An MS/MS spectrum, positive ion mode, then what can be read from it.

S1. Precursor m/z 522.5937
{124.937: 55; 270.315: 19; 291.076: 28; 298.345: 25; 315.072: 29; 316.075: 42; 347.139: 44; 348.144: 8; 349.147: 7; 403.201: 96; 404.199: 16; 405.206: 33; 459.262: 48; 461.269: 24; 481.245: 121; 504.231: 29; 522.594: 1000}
Best ion formula, uncertain: C36H76N+. Observed at 439 s.

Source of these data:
Mass spectrometer: Q Exactive
Sample metadata: run type: blank
Data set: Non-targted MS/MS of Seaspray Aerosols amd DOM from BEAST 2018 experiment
